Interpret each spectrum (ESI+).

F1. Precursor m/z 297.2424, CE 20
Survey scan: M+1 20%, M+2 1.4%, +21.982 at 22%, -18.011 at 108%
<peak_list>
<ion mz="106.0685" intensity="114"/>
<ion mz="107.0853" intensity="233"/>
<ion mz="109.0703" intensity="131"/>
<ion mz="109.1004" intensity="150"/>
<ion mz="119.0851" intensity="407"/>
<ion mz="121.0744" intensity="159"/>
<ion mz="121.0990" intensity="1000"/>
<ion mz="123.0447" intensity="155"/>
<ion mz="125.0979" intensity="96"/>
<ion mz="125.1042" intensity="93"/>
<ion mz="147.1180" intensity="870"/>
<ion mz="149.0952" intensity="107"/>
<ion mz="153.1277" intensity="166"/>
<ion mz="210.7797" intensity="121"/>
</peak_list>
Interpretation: Ion formula probably C18H33O3+. Retention time: 1.8 min.
Peak assignments: 107.0853 C8H11+ (C10H22O3 lost); 109.1004 C8H13+ (C10H20O3 lost); 119.0851 C9H11+ (C9H22O3 lost); 123.0447 C7H7O2+ (C11H26O lost); 147.1180 C11H15+ (C7H18O3 lost); 149.0952 C10H13O+ (C8H20O2 lost); 153.1277 C10H17O+ (C8H16O2 lost)

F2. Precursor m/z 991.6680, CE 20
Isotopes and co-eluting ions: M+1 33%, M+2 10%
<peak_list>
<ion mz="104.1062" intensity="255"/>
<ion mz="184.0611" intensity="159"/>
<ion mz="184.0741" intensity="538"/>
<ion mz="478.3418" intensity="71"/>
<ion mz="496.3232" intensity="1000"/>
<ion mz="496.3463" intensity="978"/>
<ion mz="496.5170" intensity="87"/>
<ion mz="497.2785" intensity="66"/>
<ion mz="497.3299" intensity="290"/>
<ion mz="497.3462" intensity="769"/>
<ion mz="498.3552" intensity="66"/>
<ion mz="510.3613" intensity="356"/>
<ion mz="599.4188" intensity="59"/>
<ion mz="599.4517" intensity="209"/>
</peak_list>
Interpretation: Ion formula probably C48H101N2O14P2+. Another ion of the same compound would help confirm this. Retention time: 1.9 min.
Peak assignments: 104.1062 C5H14NO+; 184.0611 C8H10NO4+; 184.0741 C5H15NO4P+; 599.4188 C30H65O7P2+

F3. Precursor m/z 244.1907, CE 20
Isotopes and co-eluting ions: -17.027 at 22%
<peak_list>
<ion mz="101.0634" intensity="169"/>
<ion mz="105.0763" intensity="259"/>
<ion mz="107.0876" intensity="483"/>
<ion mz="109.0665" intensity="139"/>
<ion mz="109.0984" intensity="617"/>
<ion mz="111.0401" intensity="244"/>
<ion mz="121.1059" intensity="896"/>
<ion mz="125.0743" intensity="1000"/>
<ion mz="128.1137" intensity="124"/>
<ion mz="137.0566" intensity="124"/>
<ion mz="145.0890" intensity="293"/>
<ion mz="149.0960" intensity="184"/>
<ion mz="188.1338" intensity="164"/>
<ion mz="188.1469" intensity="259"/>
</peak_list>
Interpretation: Ion formula probably C13H26NO3+. Some main peaks are unassigned, so the spectrum may be mixed. Retention time: 2.9 min.

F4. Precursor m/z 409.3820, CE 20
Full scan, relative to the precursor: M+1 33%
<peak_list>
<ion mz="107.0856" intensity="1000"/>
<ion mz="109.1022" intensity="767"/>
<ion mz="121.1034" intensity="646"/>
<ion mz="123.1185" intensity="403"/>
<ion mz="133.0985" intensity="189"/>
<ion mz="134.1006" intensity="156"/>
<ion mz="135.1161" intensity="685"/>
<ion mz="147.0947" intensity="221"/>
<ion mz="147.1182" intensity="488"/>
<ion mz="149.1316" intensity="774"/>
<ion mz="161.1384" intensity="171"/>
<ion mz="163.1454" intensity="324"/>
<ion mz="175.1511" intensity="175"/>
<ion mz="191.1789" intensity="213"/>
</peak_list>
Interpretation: Composition C30H49+; not identified further. This scan alone may not settle the call. Retention time: 4.9 min.
Peak assignments: 107.0856 C8H11+; 109.1022 C8H13+; 135.1161 C10H15+; 147.1182 C11H15+; 149.1316 C11H17+; 191.1789 C14H23+

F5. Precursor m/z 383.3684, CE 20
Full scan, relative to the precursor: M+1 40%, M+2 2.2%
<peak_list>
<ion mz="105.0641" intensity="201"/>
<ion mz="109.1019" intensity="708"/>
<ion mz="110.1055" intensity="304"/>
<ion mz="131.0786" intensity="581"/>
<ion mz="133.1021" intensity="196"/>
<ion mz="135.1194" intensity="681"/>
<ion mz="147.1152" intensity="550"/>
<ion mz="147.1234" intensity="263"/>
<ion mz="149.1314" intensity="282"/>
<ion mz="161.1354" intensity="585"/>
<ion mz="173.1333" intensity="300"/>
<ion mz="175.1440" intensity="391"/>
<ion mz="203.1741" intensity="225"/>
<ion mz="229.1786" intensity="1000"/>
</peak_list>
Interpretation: Ion formula probably C28H47+. This scan alone may not settle the call. Some main peaks are unassigned, so the spectrum may be mixed. Retention time: 5.1 min.

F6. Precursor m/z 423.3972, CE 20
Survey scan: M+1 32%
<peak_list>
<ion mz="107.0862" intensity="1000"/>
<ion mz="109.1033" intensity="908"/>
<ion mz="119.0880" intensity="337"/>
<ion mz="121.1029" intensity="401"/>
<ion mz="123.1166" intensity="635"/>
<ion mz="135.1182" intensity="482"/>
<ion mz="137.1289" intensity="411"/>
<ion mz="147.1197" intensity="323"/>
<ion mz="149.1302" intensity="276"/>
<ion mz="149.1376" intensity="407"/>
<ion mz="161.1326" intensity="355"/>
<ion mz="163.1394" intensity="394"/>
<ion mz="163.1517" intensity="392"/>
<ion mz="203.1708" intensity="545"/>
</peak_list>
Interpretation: Ion formula probably C31H51+. This scan alone may not settle the call. Some main peaks are unassigned, so the spectrum may be mixed. Retention time: 5.1 min.

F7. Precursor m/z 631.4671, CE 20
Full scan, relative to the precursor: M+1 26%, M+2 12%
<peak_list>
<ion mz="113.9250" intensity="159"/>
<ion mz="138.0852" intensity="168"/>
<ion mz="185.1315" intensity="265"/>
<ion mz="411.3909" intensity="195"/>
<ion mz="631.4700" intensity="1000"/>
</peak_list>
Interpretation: Composition C37H68KO5+; not identified further. Another ion of the same compound would help confirm this. Retention time: 5.2 min.

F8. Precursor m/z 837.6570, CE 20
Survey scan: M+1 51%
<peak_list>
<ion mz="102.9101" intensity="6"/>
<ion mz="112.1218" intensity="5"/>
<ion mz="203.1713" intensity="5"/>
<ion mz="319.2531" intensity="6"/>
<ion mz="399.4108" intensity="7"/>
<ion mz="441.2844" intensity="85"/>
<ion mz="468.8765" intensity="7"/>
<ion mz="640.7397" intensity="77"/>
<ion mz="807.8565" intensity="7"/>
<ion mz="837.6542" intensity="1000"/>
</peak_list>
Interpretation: Likely Sitoindoside I, CCCCCCCCCCCCCCCC(=O)OCC1OC(OC2CCC3(C)C(=CCC4C3CCC3(C)C(C(C)CCC(CC)C(C)C)CCC43)C2)C(O)C(O)C1O or a close isomer (C51H90O7, [M+Na]+). Likely class: Steroids and steroid derivatives. Another ion of the same compound would help confirm this. Retention time: 6.4 min.

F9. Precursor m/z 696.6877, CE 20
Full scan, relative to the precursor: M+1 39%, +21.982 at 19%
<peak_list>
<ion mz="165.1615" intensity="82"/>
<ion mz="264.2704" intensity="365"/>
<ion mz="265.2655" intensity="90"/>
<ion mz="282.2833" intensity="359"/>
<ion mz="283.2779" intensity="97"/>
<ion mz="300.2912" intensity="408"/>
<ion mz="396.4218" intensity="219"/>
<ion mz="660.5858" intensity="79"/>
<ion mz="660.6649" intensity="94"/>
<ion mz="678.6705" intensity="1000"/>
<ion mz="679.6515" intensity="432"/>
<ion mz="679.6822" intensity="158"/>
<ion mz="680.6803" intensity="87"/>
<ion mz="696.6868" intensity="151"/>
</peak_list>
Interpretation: Likely the lipid Cer 44:0;O3 (C44H89NO4, [M+H]+). This scan alone may not settle the call. Retention time: 6.8 min.
Peak assignments: 264.2704 C18H34N+; 300.2912 C18H38NO2+; 396.4218 C26H54NO+; 660.6649 C44H86NO2+ (2 H2O lost); 678.6705 C44H88NO3+ (H2O lost); 696.6868 C44H90NO4+ precursor

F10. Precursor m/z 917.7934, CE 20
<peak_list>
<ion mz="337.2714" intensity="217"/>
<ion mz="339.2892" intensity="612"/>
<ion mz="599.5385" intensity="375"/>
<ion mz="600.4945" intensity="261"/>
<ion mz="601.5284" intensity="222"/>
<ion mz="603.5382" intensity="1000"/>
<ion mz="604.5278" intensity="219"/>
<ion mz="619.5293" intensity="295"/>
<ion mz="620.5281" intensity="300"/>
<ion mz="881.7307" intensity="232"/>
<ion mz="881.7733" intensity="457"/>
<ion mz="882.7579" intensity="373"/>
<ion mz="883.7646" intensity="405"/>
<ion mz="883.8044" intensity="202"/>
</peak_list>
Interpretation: Ion formula probably C61H105O5+. Retention time: 7.3 min.
Peak assignments: 337.2714 C21H37O3+; 339.2892 C21H39O3+; 599.5385 C40H71O3+; 603.5382 C39H71O4+; 619.5293 C39H71O5+; 881.7733 C61H101O3+ (2 H2O lost)

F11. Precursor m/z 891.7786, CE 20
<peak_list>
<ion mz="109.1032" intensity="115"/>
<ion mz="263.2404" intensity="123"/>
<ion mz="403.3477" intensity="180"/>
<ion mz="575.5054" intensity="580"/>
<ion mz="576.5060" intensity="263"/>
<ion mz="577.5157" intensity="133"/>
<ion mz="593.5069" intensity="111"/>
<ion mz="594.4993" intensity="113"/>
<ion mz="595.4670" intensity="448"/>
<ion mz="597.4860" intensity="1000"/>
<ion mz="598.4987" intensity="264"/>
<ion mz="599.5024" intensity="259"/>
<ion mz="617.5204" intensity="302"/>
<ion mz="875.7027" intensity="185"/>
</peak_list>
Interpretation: Composition C55H104NO7+; not identified further. What was isolated is the M+1 isotope of that ion. Retention time: 7.7 min.

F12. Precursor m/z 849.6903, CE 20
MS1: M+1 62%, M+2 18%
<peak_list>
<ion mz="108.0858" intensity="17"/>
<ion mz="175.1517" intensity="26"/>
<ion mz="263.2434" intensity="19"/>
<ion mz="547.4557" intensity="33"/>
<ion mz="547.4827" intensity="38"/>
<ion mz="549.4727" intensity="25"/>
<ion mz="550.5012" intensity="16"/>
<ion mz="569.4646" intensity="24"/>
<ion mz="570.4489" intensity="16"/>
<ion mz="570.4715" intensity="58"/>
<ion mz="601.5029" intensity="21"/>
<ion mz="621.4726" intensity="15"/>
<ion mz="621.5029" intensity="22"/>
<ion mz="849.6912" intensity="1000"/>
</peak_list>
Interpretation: Composition C53H94NaO6+; not identified further. Another ion of the same compound would help confirm this. Retention time: 8.1 min.

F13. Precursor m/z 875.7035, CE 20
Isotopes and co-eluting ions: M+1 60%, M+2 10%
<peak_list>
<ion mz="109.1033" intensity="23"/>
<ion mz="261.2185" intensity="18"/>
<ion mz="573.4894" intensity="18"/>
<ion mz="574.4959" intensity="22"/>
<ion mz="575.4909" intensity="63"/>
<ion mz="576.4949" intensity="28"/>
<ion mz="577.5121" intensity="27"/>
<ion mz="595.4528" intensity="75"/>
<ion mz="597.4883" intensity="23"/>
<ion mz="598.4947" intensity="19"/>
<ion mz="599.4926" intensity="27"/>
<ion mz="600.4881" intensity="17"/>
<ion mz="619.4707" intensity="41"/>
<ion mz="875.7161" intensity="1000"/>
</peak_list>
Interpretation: Composition C55H96NaO6+; not identified further. Likely class: Glycerolipids. Another ion of the same compound would help confirm this. Retention time: 8.2 min.
Peak assignments: 261.2185 C16H30NaO+; 577.5121 C35H70NaO4+; 619.4707 C39H64NaO4+; 875.7161 C55H96NaO6+ precursor

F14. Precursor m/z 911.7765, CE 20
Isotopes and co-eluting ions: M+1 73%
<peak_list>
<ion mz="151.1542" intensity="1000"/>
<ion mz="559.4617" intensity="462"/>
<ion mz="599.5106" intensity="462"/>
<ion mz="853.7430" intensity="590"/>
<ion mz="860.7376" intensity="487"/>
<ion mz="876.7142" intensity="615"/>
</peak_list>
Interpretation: Composition C57H103N2O6+; not identified further. Another ion of the same compound would help confirm this. Retention time: 8.3 min.
Peak assignments: 853.7430 C54H97N2O5+ (C3H6O lost)

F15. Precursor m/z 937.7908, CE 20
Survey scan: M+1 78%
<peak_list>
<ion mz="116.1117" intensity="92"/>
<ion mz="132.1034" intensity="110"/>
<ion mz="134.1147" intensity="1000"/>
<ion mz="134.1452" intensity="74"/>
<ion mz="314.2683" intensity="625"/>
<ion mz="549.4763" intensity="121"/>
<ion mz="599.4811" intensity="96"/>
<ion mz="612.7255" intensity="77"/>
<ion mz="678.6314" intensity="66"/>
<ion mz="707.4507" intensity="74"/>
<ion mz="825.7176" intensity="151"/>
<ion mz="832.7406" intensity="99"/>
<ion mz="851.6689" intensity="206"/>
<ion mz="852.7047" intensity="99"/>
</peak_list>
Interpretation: Ion formula probably C59H105N2O6+. Another ion of the same compound would help confirm this. Some main peaks are unassigned, so the spectrum may be mixed. Retention time: 8.3 min.

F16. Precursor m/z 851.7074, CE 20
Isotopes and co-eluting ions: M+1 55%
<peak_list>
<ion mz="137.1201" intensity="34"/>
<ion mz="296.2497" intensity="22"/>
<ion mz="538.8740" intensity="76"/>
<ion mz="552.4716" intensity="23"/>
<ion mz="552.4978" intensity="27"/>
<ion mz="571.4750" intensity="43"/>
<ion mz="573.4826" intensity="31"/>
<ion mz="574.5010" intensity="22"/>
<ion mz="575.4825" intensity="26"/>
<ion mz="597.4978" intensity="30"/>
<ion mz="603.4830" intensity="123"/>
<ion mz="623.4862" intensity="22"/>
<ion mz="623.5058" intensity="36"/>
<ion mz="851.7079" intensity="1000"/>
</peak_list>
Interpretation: Composition C53H96NaO6+; not identified further. Another ion of the same compound would help confirm this. Retention time: 8.4 min.

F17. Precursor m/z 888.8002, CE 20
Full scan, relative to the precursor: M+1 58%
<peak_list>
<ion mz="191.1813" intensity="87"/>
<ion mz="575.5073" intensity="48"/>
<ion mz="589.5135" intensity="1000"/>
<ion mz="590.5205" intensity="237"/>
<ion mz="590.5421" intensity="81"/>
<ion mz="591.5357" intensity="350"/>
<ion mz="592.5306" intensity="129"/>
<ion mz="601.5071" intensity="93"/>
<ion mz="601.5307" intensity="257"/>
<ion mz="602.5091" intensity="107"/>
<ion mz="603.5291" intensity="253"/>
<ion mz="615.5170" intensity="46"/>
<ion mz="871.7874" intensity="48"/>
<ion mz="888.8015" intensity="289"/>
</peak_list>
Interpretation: Composition C56H106NO6+; not identified further. Retention time: 9.1 min.

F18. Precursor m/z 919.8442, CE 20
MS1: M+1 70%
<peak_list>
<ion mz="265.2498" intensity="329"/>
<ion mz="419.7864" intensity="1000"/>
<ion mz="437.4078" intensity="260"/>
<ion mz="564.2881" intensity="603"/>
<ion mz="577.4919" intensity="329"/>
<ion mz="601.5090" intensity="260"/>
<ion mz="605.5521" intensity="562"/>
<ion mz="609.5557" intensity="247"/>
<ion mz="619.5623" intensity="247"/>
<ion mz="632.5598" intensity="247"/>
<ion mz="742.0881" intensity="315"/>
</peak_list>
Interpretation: Composition C57H111N2O6+; not identified further. Another ion of the same compound would help confirm this. Retention time: 9.7 min.

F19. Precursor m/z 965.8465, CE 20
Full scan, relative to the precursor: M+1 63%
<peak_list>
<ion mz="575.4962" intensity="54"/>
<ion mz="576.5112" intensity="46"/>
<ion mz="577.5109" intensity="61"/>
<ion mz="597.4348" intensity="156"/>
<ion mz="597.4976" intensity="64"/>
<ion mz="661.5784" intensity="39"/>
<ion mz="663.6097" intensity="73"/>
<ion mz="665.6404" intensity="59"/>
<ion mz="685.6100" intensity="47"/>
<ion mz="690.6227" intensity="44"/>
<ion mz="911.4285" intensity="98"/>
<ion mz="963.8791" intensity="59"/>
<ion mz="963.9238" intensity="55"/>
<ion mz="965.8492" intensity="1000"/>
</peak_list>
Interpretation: Composition C61H114NaO6+; not identified further. Another ion of the same compound would help confirm this. Retention time: 10.8 min.

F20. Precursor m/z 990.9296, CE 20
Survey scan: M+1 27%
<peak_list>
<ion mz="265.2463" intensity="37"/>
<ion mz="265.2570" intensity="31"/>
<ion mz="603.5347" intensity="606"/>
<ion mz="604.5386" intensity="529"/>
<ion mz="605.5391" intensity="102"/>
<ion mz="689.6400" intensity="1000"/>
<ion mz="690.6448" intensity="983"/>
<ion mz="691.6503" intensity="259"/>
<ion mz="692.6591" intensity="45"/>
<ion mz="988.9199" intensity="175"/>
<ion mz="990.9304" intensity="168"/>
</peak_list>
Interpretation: Composition C63H122NO6+; not identified further. Likely class: Glycerolipids. What was isolated is the M+2 isotope of that ion. Retention time: 11.3 min.

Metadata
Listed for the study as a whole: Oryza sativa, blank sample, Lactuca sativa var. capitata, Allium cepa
Acquired on: Waters Xevo G2 Q-Tof
Sample metadata: biomaterial provider: National BioResource Project; organism: Oryza glumipatula; tissue: caryopsis; strain: W1185
Dataset: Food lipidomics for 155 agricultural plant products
